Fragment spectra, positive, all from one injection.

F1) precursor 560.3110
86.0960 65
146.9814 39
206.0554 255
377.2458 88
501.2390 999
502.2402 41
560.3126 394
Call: Losses from the precursor: C3H9N to 501.2390. Low-mass fragments fit 86.0960 C5H12N+. Tentative formulas, best first: C33H42N3O5+ (84% of fragment height). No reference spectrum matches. tR 615 s.

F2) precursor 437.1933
81.0688 157 C6H9+
135.0785 258 C7H12NaO+
135.1024 40
157.0642 185 C11H9O+
192.9090 110
290.0094 166
303.1212 386
303.3663 29
437.1905 999 C24H30NaO6+ (precursor)
Call: Ion formula probably C24H30NaO6+. (p = 0.75). tR 616 s.
Possible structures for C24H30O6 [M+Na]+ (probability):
- Dimethyldibenzylidene sorbitol, Cc1ccc(C2OC3COC(c4ccc(C)c(C)c4)OC3C(C(O)CO)O2)cc1C (0.20)
- CCc1ccc(C2OC3COC(c4ccc(CC)cc4)OC3C(C(O)CO)O2)cc1 (0.09)
- none of these (0.71)

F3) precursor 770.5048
73.9620 12
156.0661 25
419.3839 10
554.4186 24
572.4327 88 C35H58NO5+
590.4404 286 C35H60NO6+
591.4419 10
608.4520 999 C35H62NO7+
608.5797 12
609.4550 33
752.4907 24
770.5056 370 C41H72NO12+ (precursor)
Call: Tentatively CC(CCCCCCCC=CCC(O)CCCC(O)CCCCCCCOC1OC(CO)C(O)C(O)C1O)CC(C)C(O)=C1C(=O)C2CC(O)CN2C1=O or a related isomer (C41H71NO12, [M+H]+). This scan alone may not settle the call. (p = 0.50). tR 616 s.
Possible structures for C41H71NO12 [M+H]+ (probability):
- Burnettramic acid A, CC(CCCCCCCCCC=CCC(O)CCCC(O)CCCCCOC1OC(CO)C(O)C(O)C1O)CC(C)C(O)=C1C(=O)C2CC(O)CN2C1=O (0.14)
- CC(CCCCCCCC=CCC(O)CCCC(O)CCCCCCCOC1OC(CO)C(O)C(O)C1O)CC(C)C(O)=C1C(=O)C2CC(O)CN2C1=O (0.09)
- CC(CCCCCCCCC=CCC(O)CCCC(O)CCCCCCCOC1OC(CO)C(O)C(O)C1O)C(C)C(O)=C1C(=O)C2CC(O)CN2C1=O (0.03)
- none of these (0.74)

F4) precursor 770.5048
81.0712 15
99.0796 14
111.0800 14
156.0658 60 C7H10NO3+
418.3067 17
446.3241 18
554.4203 59
572.4318 559 C35H58NO5+
573.4338 26
590.4415 999 C35H60NO6+
590.5662 19
591.4434 42
608.4518 348 C35H62NO7+
609.4484 13
Call: Tentatively CC(CCCCCCCC=CCC(O)CCCC(O)CCCCCCCOC1OC(CO)C(O)C(O)C1O)CC(C)C(O)=C1C(=O)C2CC(O)CN2C1=O or a related isomer (C41H71NO12, [M+H]+). This scan alone may not settle the call. (p = 0.50). tR 616 s.
Possible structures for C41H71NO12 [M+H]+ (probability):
- Burnettramic acid A, CC(CCCCCCCCCC=CCC(O)CCCC(O)CCCCCOC1OC(CO)C(O)C(O)C1O)CC(C)C(O)=C1C(=O)C2CC(O)CN2C1=O (0.14)
- CC(CCCCCCCC=CCC(O)CCCC(O)CCCCCCCOC1OC(CO)C(O)C(O)C1O)CC(C)C(O)=C1C(=O)C2CC(O)CN2C1=O (0.09)
- CC(CCCCCCCCC=CCC(O)CCCC(O)CCCCCCCOC1OC(CO)C(O)C(O)C1O)C(C)C(O)=C1C(=O)C2CC(O)CN2C1=O (0.03)
- none of these (0.74)

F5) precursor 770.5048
81.0697 72 C6H9+
95.0847 91 C7H11+
107.0847 49 C8H11+
109.1005 80 C8H13+
121.1001 102 C9H13+
156.0656 999 C7H10NO3+
182.0440 78 C8H8NO4+
212.0915 72 C10H14NO4+
358.2342 44
392.2788 57 C23H38NO4+
458.3259 46 C28H44NO4+
472.3434 58 C29H46NO4+
554.4215 78
572.4293 166 C35H58NO5+
Call: Tentatively CC(CCCCCCCC=CCC(O)CCCC(O)CCCCCCCOC1OC(CO)C(O)C(O)C1O)CC(C)C(O)=C1C(=O)C2CC(O)CN2C1=O or a related isomer (C41H71NO12, [M+H]+). (p = 0.51). tR 616 s.
Possible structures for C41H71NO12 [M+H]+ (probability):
- Burnettramic acid A, CC(CCCCCCCCCC=CCC(O)CCCC(O)CCCCCOC1OC(CO)C(O)C(O)C1O)CC(C)C(O)=C1C(=O)C2CC(O)CN2C1=O (0.19)
- CC(CCCCCCCC=CCC(O)CCCC(O)CCCCCCCOC1OC(CO)C(O)C(O)C1O)CC(C)C(O)=C1C(=O)C2CC(O)CN2C1=O (0.12)
- CC(CCCCCCCCC=CCC(O)CCCC(O)CCCCCCCOC1OC(CO)C(O)C(O)C1O)C(C)C(O)=C1C(=O)C2CC(O)CN2C1=O (0.04)
- none of these (0.65)

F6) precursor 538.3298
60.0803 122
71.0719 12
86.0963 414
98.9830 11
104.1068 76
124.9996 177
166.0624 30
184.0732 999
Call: Low-mass fragments fit 104.1068 C5H14NO+, 86.0963 C5H12N+, 60.0803 C3H10N+. Tentative formulas, best first: C29H49NO6P+ (97% of fragment height). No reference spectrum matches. tR 617 s.

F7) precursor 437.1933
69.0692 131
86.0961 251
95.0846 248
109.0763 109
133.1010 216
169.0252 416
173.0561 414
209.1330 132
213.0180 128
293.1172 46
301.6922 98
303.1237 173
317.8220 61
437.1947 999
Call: Low-mass fragments fit 133.1010 C10H13+, 109.0763 C6H9N2+, 95.0846 C7H11+, 86.0961 C5H12N+, 69.0692 C5H9+. Commonly read as 86.0961 (leucine or isoleucine immonium), though other structures fit. Formula: undetermined. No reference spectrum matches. tR 617 s.

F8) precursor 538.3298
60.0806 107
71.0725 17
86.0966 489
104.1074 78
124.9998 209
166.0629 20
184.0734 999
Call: Low-mass fragments fit 104.1074 C5H14NO+, 86.0966 C5H12N+, 60.0806 C3H10N+. Tentative formulas, best first: C29H49NO6P+ (100% of fragment height). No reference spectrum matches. tR 618 s.

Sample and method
Organism or sample type: Aspergillus section Flavi
MS platform: Agilent Quadrupole Time-of-Flight LC/MS
Extract: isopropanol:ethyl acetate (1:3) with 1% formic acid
Time: 7 days
Material: agar culture plugs
Medium: Czapek yeast agar (CYA)
Project: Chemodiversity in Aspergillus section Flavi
